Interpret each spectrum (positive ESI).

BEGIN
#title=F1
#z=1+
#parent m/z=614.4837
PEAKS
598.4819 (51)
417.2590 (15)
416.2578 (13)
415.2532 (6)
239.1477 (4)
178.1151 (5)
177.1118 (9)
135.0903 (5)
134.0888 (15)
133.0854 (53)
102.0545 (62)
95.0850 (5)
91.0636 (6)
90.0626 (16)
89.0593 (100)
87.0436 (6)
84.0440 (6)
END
Ion formula probably C31H68NO10+. Likely class: Organooxygen compounds. (p = 0.75). Observed at 834 s.
Fragment ions: m/z 87.0436 C4H7O2+; m/z 89.0593 C4H9O2+; m/z 95.0850 C7H11+; m/z 133.0854 C6H13O3+; m/z 177.1118 C8H17O4+; m/z 415.2532 C18H39O10+

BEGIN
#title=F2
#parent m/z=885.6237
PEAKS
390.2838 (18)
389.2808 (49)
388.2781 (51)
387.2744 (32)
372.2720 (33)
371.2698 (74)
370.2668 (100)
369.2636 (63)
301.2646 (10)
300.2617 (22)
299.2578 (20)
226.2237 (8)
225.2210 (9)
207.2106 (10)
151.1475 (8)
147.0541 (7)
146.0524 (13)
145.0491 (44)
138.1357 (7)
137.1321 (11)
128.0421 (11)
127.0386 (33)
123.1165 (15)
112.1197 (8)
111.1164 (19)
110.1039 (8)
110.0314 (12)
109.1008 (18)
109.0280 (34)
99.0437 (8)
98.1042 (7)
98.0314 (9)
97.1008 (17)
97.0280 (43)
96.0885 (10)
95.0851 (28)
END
Fragments with one fitting formula: 151.1475 C11H19+, 137.1321 C10H17+, 123.1165 C9H15+, 111.1164 C8H15+, 109.1008 C8H13+, 97.1008 C7H13+, 95.0851 C7H11+. Observed at 832 s.

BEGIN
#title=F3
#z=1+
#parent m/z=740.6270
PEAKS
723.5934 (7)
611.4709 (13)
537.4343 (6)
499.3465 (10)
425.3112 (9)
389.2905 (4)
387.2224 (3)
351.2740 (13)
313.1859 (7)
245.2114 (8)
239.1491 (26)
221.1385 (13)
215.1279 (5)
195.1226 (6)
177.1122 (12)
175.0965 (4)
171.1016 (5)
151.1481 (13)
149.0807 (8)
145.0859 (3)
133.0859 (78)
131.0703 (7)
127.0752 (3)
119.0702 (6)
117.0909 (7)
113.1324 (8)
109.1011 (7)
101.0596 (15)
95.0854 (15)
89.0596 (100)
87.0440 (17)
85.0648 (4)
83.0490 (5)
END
Fragments with one fitting formula: 151.1481 C11H19+, 133.0859 C6H13O3+, 131.0703 C6H11O3+, 119.0702 C5H11O3+, 117.0909 C6H13O2+, 113.1324 C8H17+, 109.1011 C8H13+, 101.0596 C5H9O2+, 95.0854 C7H11+, 89.0596 C4H9O2+, 87.0440 C4H7O2+. Often a marker: 133.0859 (polyethylene glycol unit), 89.0596 (polyethylene glycol unit); isomers are possible. Observed at 838 s.

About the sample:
Organism or sample type: Streptomyces coelicolor
Instrument: Orbitrap ID-X
Extract: butanol
Method: Orbitrap ID-X LC-MS/MS
Data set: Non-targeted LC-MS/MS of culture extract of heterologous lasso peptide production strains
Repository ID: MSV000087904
